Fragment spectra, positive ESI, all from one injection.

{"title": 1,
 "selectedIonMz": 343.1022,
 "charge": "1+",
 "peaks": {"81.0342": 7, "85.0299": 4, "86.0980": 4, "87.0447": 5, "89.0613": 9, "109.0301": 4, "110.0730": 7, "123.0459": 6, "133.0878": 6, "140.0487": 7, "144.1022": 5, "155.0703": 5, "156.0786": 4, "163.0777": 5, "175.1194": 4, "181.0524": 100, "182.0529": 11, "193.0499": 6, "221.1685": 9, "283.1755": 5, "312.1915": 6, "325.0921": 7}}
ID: Composition C15H19O9+; not identified further. A better scan would help confirm this. Much of the strong signal is not assigned to this ion. tR 94 s.

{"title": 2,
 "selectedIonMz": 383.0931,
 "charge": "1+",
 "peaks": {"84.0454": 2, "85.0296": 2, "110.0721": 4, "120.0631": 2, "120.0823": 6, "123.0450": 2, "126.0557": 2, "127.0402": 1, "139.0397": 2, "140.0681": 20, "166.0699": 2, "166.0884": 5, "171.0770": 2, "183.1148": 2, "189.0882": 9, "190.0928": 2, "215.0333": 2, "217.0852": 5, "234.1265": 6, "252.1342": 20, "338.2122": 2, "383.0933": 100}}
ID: Fragments with one fitting formula: 139.0397 C7H7O3+, 126.0557 C6H8NO2+, 123.0450 C7H7O2+, 84.0454 C4H6NO+. Formula: undetermined. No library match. tR 94 s.

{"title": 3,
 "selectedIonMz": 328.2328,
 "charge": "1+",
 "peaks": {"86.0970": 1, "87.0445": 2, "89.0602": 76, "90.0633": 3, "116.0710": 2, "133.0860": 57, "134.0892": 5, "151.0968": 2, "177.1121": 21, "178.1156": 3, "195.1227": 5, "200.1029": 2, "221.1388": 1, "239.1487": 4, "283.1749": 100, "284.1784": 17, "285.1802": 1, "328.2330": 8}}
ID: [M+NH4]+ of C14H30O7; best candidate, uncertain: CCOCCOCCOCCOCCOCCOCCO. Likely class: Organooxygen compounds. Confidence 0.62. tR 98 s.
Peaks:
- 89.0602 C4H9O2+
- 177.1121 C8H17O4+ (loss of C6H17NO3)
- 195.1227 C8H19O5+ (loss of C6H15NO2)
- 283.1749 C12H27O7+ (loss of C2H7N)
- 328.2330 precursor
Candidates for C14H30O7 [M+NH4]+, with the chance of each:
- 62% CCOCCOCCOCCOCCOCCOCCO
- 38% none of these

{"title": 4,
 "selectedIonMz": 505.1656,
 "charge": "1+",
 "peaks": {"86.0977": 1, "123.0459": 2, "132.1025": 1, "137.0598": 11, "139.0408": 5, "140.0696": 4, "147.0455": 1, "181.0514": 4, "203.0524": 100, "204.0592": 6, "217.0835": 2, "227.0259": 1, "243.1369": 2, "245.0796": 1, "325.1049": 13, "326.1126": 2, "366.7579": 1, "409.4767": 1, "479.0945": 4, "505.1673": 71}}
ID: Tentatively Hovetrichoside A, COc1cc(C(CO)C(OC2OC(CO)C(O)C(O)C2O)c2ccc(O)c(OC)c2)ccc1O or a related isomer (C23H30O11, [M+Na]+). Confidence 0.61. tR 99 s.
Peaks:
- 137.0598 C8H9O2+
- 203.0524 C6H12NaO6+
- 325.1049 C17H18NaO5+ (loss of C6H12O6)
- 505.1673 precursor
Candidates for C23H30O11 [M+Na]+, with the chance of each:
- 61% Hovetrichoside A, COc1cc(C(CO)C(OC2OC(CO)C(O)C(O)C2O)c2ccc(O)c(OC)c2)ccc1O
- 39% none of these

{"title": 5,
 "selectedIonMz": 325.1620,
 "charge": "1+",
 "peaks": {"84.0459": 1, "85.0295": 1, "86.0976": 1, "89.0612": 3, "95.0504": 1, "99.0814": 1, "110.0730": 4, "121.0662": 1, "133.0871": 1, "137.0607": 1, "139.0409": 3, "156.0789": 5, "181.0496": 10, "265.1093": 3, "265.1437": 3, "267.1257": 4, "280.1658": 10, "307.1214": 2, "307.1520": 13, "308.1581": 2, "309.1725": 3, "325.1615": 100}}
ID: Losses from the precursor: H2O to 307.1520. Fragments with one fitting formula: 99.0814 C6H11O+, 85.0295 C4H5O2+. Formula: undetermined. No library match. tR 99 s.

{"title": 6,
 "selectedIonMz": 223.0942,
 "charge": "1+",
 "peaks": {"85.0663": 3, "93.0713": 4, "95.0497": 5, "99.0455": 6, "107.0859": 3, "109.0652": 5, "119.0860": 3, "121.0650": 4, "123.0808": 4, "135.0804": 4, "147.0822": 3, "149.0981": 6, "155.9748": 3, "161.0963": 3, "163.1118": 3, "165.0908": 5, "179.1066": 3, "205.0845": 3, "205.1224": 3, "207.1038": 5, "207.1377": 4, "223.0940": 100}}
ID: Composition C10H16NaO4+; not identified further. A better scan would help confirm this. tR 101 s.

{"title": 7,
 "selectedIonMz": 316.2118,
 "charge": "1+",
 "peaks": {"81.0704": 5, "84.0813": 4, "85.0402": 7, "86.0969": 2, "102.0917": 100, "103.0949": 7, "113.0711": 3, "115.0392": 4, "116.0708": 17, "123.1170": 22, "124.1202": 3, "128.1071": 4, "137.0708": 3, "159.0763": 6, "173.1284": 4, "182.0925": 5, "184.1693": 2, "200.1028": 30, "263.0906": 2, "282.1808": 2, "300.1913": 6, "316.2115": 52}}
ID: C16H30NO5+; most likely C16H29NO5 as [M+H]+. No structure assigned. Confidence 0.84. tR 101 s.
Peaks:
- 81.0704 C6H9+
- 102.0917 C5H12NO+
- 115.0392 C5H7O3+
- 116.0708 C5H10NO2+
- 123.1170 C9H15+ (loss of C7H15NO5)
- 128.1071 C7H14NO+ (loss of C9H16O4)
- 316.2115 precursor
Candidates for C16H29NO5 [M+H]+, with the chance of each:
- 13% COC(=O)CCC(=O)OCCN1C(C)(C)CC(O)CC1(C)C
- 87% none of these

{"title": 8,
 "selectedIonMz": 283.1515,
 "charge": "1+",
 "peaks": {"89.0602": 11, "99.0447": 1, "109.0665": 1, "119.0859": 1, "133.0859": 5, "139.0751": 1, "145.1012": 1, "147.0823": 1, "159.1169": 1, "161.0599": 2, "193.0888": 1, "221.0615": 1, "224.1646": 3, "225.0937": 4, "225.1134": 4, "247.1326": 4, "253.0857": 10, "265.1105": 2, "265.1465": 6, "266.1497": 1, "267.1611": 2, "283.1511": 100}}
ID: Best ion formula, uncertain: C13H24NaO5+. tR 101 s.

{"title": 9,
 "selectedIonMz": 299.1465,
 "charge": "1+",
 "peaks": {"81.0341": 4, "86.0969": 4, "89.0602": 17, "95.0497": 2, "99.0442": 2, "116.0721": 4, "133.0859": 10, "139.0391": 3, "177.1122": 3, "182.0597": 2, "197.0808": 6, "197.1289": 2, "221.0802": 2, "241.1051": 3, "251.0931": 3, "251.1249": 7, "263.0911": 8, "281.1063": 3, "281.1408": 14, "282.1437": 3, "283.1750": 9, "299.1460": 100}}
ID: Fragments with one fitting formula: 95.0497 C6H7O+, 89.0602 C4H9O2+, 86.0969 C5H12N+, 81.0341 C5H5O+. Formula: undetermined. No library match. tR 102 s.

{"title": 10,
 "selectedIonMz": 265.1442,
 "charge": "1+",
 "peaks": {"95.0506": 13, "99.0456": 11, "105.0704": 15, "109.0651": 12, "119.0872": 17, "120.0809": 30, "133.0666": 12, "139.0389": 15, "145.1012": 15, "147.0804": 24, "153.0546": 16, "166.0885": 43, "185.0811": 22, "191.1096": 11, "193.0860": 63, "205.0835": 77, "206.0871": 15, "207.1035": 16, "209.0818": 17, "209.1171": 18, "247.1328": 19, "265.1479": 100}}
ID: Losses from the precursor: C4H8 to 209.0818, C6H10O4 to 119.0872. Fragments with one fitting formula: 145.1012 C11H13+, 120.0809 C8H10N+, 109.0651 C7H9O+, 105.0704 C8H9+. Formula: undetermined. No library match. tR 104 s.

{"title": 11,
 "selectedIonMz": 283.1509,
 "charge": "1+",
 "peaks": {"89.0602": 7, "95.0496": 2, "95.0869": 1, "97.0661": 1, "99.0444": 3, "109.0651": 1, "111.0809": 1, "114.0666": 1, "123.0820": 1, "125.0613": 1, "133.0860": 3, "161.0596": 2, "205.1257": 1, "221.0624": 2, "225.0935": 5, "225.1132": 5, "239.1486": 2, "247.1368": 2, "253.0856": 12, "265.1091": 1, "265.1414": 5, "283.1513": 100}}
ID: Best ion formula, uncertain: C13H24NaO5+. tR 107 s.

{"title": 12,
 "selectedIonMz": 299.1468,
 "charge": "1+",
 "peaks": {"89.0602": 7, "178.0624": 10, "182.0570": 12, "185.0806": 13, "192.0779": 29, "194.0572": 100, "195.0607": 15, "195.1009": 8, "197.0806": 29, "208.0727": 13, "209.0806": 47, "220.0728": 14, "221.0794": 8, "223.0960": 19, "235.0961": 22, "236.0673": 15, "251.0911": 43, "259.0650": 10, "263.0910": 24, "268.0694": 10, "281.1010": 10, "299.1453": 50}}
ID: Fragments with one fitting formula: 89.0602 C4H9O2+. Formula: undetermined. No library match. tR 109 s.

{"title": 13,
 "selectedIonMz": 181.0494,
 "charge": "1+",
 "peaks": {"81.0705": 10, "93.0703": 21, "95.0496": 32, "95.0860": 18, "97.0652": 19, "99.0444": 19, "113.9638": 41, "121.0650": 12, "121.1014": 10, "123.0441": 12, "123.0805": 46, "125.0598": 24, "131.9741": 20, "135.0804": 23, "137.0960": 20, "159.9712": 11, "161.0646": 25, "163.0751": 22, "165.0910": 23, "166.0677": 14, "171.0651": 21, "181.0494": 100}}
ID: Composition C9H9O4+; not identified further. Much of the strong signal is not assigned to this ion. tR 110 s.

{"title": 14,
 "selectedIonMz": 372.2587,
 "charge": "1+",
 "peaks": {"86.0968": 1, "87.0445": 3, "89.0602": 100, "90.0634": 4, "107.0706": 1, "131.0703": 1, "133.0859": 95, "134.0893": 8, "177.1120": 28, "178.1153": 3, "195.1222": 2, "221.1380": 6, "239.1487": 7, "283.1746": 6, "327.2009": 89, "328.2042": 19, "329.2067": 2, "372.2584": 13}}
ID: C16H38NO8+; most likely C16H34O8 as [M+NH4]+. No structure assigned. Likely class: Organooxygen compounds. Confidence 0.87. tR 110 s.
Peaks:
- 89.0602 C4H9O2+
- 177.1120 C8H17O4+ (loss of C8H21NO4)
- 239.1487 C10H23O6+ (loss of C6H15NO2)
- 283.1746 C12H27O7+ (loss of C4H11NO)
- 327.2009 C14H31O8+ (loss of C2H7N)
- 372.2584 precursor
Candidates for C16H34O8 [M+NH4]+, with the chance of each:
- 30% CCOCCOCCOCCOCCOCCOCCOCCO
- 5% CCC(O)COCCOCCOCCOCCOCCOCCO
- 65% none of these

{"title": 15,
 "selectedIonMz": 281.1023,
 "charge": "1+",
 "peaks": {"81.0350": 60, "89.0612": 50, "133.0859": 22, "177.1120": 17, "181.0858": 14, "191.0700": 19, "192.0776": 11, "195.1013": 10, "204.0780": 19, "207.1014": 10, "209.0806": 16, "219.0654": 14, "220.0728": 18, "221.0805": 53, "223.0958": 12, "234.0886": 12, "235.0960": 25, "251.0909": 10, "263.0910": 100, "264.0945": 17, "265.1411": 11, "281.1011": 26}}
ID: C14H17O6+; most likely C14H16O6 as [M+H]+. No structure assigned. Confidence 0.85. tR 114 s.
Peaks:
- 181.0858 C10H13O3+ (loss of C4H4O3)
- 191.0700 C11H11O3+ (loss of C3H6O3)
- 192.0776 C11H12O3+•
- 195.1013 C11H15O3+ (loss of C3H2O3)
- 204.0780 C12H12O3+•
- 207.1014 C12H15O3+ (loss of C2H2O3)
- 209.0806 C11H13O4+ (loss of C3H4O2)
- 219.0654 C12H11O4+ (loss of C2H6O2)
- 220.0728 C12H12O4+•
- 221.0805 C12H13O4+ (loss of C2H4O2)
- 223.0958 C12H15O4+ (loss of C2H2O2)
- 234.0886 C13H14O4+•
- 235.0960 C13H15O4+ (loss of CH2O2)
- 251.0909 C13H15O5+ (loss of CH2O)
- 263.0910 C14H15O5+ (loss of H2O)
- 281.1011 precursor

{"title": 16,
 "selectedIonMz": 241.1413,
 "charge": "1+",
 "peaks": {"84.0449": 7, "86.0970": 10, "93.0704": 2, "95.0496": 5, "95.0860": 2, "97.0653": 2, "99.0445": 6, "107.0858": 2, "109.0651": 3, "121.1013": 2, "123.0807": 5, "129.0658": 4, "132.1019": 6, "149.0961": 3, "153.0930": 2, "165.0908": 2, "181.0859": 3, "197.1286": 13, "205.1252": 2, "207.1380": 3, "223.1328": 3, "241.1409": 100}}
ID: Fragments with one fitting formula: 86.0970 C5H12N+. Formula: undetermined. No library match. tR 115 s.

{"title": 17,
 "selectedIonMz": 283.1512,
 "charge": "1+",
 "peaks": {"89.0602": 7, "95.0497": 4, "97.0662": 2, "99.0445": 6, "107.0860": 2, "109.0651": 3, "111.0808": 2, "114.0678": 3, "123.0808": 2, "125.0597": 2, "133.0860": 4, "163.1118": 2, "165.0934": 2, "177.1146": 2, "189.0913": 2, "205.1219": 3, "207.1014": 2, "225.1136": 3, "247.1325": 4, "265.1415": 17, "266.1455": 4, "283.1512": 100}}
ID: C13H24NaO5+; most likely C13H24O5 as [M+Na]+. No structure assigned. A better scan would help confirm this. Confidence 0.78. tR 117 s.
Peaks:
- 89.0602 C4H9O2+ (loss of C9H15NaO3)
- 95.0497 C6H7O+ (loss of C7H17NaO4)
- 99.0445 C5H7O2+ (loss of C8H17NaO3)
- 107.0860 C8H11+ (loss of C5H13NaO5)
- 109.0651 C7H9O+ (loss of C6H15NaO4)
- 111.0808 C7H11O+ (loss of C6H13NaO4)
- 123.0808 C8H11O+ (loss of C5H13NaO4)
- 125.0597 C7H9O2+ (loss of C6H15NaO3)
- 163.1118 C11H15O+ (loss of C2H9NaO4)
- 205.1219 C13H17O2+ (loss of H7NaO3)
- 265.1415 C13H22NaO4+ (loss of H2O)
- 283.1512 precursor

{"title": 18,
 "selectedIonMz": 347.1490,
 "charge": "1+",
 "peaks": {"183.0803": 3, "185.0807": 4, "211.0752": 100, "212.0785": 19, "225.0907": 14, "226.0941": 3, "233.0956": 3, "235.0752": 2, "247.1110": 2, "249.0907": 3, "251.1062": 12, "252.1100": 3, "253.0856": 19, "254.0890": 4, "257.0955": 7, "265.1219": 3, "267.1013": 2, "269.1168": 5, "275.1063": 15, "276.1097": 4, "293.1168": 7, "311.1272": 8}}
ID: Tentatively Oc1ccc2cc1-c1cc(ccc1O)CC(O)C(O)CC(O)C(O)C2 or a related isomer (C19H22O6, [M+H]+). Confidence 0.51. tR 118 s.
Peaks:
- 185.0807 C9H13O4+ (loss of C10H10O2)
- 211.0752 C14H11O2+ (loss of C5H12O4)
- 225.0907 C15H13O2+ (loss of C4H10O4)
- 251.1062 C17H15O2+ (loss of C2H8O4)
- 253.0856 C16H13O3+ (loss of C3H10O3)
- 257.0955 C19H13O+ (loss of H10O5)
- 269.1168 C17H17O3+ (loss of C2H6O3)
- 275.1063 C19H15O2+ (loss of H8O4)
- 293.1168 C19H17O3+ (loss of 3 H2O)
- 311.1272 C19H19O4+ (loss of 2 H2O)
Candidates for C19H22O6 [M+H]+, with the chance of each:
- 35% Oc1ccc2cc1-c1cc(ccc1O)CC(O)C(O)CC(O)C(O)C2
- 11% Oc1ccc2cc1-c1cc(ccc1O)CC(O)C(O)C(O)CC(O)C2
- 54% none of these

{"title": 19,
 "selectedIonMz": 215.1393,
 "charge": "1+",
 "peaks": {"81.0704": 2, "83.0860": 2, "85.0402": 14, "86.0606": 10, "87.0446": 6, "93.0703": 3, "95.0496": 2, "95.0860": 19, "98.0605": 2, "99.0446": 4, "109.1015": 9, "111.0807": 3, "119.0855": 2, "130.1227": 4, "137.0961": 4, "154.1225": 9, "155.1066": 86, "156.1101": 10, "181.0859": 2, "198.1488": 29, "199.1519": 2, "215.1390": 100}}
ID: [M+H]+ of C10H18N2O3; best candidate, uncertain: Dethiobiotin, CC1NC(=O)NC1CCCCCC(=O)O. Confidence 0.61. tR 118 s.
Peaks:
- 85.0402 C3H5N2O+ (loss of C7H14O2)
- 86.0606 C4H8NO+ (loss of C6H11NO2)
- 87.0446 C4H7O2+ (loss of C6H12N2O)
- 95.0860 C7H11+ (loss of C3H8N2O3)
- 99.0446 C5H7O2+ (loss of C5H12N2O)
- 109.1015 C8H13+ (loss of C2H6N2O3)
- 130.1227 C7H16NO+ (loss of C3H3NO2)
- 137.0961 C9H13O+ (loss of CH6N2O2)
- 154.1225 C9H16NO+ (loss of CH3NO2)
- 155.1066 C9H15O2+ (loss of CH4N2O)
- 215.1390 precursor
Candidates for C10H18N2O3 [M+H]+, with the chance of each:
- 61% Dethiobiotin, CC1NC(=O)NC1CCCCCC(=O)O
- 39% none of these

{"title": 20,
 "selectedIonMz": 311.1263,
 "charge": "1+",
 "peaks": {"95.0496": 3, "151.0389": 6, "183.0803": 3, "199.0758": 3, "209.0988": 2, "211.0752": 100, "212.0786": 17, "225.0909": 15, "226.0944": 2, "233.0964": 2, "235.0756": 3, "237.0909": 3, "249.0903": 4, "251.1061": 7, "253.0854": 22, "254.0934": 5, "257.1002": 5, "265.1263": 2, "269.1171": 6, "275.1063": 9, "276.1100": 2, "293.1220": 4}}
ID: Best ion formula, uncertain: C19H19O4+. This spectrum alone may not be enough to confirm it. Confidence 0.59. tR 119 s.
Peaks:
- 151.0389 C8H7O3+ (loss of C11H12O)
- 211.0752 C14H11O2+ (loss of C5H8O2)
- 225.0909 C15H13O2+ (loss of C4H6O2)
- 251.1061 C17H15O2+ (loss of C2H4O2)
- 253.0854 C16H13O3+ (loss of C3H6O)
- 269.1171 C17H17O3+ (loss of C2H2O)
- 275.1063 C19H15O2+ (loss of 2 H2O)

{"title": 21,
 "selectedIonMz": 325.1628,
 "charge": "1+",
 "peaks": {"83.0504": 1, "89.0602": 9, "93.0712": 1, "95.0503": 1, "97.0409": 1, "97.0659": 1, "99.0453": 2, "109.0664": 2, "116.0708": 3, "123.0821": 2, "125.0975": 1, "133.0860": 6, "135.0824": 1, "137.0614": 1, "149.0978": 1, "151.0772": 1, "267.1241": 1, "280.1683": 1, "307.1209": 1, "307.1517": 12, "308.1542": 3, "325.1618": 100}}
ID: Best ion formula, uncertain: C15H26NaO6+. Confidence 0.56. tR 119 s.
Peaks:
- 89.0602 C4H9O2+
- 97.0659 C6H9O+
- 307.1517 C15H24NaO5+ (loss of H2O)
- 325.1618 precursor

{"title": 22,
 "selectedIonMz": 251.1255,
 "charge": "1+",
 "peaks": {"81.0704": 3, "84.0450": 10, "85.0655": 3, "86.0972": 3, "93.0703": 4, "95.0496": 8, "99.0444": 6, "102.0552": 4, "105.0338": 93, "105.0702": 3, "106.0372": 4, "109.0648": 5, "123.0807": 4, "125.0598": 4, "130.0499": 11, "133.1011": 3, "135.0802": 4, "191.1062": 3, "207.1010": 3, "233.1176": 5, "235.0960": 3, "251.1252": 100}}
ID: Best ion formula, uncertain: C12H20NaO4+. A better scan would help confirm this. Confidence 0.81. tR 120 s.
Peaks:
- 95.0496 C6H7O+ (loss of C6H13NaO3)
- 99.0444 C5H7O2+ (loss of C7H13NaO2)
- 105.0338 C7H5O+ (loss of C5H15NaO3)
- 109.0648 C7H9O+ (loss of C5H11NaO3)
- 123.0807 C8H11O+ (loss of C4H9NaO3)
- 125.0598 C7H9O2+ (loss of C5H11NaO2)
- 135.0802 C9H11O+ (loss of C3H9NaO3)
- 251.1252 precursor

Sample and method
Listed for the study as a whole: Homo sapiens, environmental samples
Mass spectrometer: Orbitrap (Q-Exactive)
Preparation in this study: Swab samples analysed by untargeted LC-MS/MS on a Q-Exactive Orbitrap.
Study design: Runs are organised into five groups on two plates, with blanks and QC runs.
Material: swab
Accession: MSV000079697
